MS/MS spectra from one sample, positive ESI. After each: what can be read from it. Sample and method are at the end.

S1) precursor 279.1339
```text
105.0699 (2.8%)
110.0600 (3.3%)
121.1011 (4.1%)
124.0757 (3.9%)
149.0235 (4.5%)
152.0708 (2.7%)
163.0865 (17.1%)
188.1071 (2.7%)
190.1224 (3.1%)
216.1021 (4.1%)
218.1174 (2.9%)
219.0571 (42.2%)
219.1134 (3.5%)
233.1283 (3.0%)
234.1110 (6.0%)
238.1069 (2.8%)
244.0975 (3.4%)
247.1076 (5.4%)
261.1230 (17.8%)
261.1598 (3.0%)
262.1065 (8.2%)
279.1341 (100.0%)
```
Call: Composition C14H19N2O4+; not identified further. This scan alone may not settle the call. Retention 2.6 min.

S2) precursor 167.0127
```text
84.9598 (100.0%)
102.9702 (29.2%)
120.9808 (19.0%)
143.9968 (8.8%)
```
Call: Likely inorganic or metal-containing ion. Estimated probability 0.80. Retention 2.6 min.

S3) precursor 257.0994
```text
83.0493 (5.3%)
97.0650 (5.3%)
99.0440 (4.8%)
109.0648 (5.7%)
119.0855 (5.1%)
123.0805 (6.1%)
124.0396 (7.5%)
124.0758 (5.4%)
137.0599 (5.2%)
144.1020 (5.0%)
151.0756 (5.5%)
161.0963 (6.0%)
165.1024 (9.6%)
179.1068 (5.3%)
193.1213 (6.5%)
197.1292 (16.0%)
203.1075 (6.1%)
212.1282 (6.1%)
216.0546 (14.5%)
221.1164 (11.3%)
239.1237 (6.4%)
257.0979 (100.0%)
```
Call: By mass alone: 165.1024 C9H13N2O+, 124.0758 C7H10NO+, 124.0396 C6H6NO2+, 119.0855 C9H11+, 99.0440 C5H7O2+, 97.0650 C6H9O+, 83.0493 C5H7O+. Retention 2.6 min.

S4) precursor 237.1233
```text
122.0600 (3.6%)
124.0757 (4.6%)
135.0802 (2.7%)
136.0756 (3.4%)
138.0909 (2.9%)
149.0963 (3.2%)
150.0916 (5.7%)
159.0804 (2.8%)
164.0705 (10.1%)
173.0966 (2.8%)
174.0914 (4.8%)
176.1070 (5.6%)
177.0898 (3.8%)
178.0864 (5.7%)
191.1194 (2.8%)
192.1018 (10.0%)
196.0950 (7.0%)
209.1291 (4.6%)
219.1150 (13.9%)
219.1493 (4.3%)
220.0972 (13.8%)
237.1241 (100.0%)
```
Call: Composition C12H17N2O3+; not identified further. Estimated probability 0.99. Retention 2.7 min.
Fragment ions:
- 122.0600: C7H8NO+
- 124.0757: C7H10NO+
- 135.0802: C9H11O+
- 136.0756: C8H10NO+
- 138.0909: C8H12NO+
- 149.0963: C10H13O+
- 150.0916: C9H12NO+
- 159.0804: C11H11O+
- 164.0705: C9H10NO2+
- 174.0914: C11H12NO+
- 176.1070: C11H14NO+
- 178.0864: C10H12NO2+
- 192.1018: C11H14NO2+
- 209.1291: C11H17N2O2+
- 220.0972: C12H14NO3+
- 237.1241: C12H17N2O3+ precursor

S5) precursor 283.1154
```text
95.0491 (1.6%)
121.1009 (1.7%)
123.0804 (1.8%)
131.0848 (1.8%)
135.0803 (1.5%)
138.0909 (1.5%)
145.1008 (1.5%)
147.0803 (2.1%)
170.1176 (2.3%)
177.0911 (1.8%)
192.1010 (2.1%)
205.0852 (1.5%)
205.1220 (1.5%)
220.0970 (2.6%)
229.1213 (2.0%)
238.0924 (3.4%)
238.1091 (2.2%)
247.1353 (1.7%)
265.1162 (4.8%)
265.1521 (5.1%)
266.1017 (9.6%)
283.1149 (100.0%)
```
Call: Ion formula probably C12H20NaO6+. This ion alone may not settle the call. Retention 2.7 min.

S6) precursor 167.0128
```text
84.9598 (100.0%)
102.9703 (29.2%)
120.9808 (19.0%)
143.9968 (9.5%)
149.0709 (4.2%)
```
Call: Likely inorganic or metal-containing ion. Estimated probability 0.80. Retention 2.7 min.

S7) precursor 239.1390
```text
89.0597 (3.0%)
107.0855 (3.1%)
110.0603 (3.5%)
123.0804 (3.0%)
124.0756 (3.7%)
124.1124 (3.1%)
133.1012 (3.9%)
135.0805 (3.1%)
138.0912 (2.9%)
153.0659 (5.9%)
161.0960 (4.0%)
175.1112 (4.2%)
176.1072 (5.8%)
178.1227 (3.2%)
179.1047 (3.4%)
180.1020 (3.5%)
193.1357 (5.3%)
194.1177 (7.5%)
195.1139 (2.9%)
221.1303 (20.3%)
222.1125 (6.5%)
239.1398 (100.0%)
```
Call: Composition C12H19N2O3+; not identified further. Estimated probability 0.99. Retention 2.8 min.
Fragment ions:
- 107.0855: C8H11+
- 110.0603: C6H8NO+
- 123.0804: C8H11O+
- 124.0756: C7H10NO+
- 124.1124: C8H14N+
- 133.1012: C10H13+
- 135.0805: C9H11O+
- 138.0912: C8H12NO+
- 153.0659: C7H9N2O2+
- 161.0960: C11H13O+
- 176.1072: C11H14NO+
- 178.1227: C11H16NO+
- 180.1020: C10H14NO2+
- 194.1177: C11H16NO2+
- 195.1139: C10H15N2O2+
- 222.1125: C12H16NO3+
- 239.1398: C12H19N2O3+ precursor

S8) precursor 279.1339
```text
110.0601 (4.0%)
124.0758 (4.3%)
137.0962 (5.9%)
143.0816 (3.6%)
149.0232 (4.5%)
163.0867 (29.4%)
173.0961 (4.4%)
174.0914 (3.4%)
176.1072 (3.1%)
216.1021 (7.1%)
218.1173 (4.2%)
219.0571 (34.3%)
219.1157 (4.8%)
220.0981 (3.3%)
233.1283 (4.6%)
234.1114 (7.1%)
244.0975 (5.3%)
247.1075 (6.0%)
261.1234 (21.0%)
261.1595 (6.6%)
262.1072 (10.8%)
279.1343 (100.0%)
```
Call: Composition C14H19N2O4+; not identified further. This scan alone may not settle the call. Estimated probability 0.93. Retention 2.8 min.
Fragment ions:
- 110.0601: C6H8NO+
- 124.0758: C7H10NO+
- 137.0962: C9H13O+
- 143.0816: C6H11N2O2+
- 149.0232: C8H5O3+
- 163.0867: C9H11N2O+
- 173.0961: C12H13O+
- 174.0914: C11H12NO+
- 176.1072: C11H14NO+
- 216.1021: C13H14NO2+
- 218.1173: C13H16NO2+
- 233.1283: C13H17N2O2+
- 244.0975: C14H14NO3+
- 247.1075: C13H15N2O3+
- 261.1234: C14H17N2O3+
- 262.1072: C14H16NO4+
- 279.1343: C14H19N2O4+ precursor

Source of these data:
Source given for the study: environmental samples
MS platform: Q Exactive
Sample: material: dissolved organic matter from seawater (PPL extract); extract: solid phase extraction (PPL), methanol; method: C18 reverse phase, Q Exactive, positive ESI; setting: oxycline
Title: Lab ETNP 2017 and 2018
Repository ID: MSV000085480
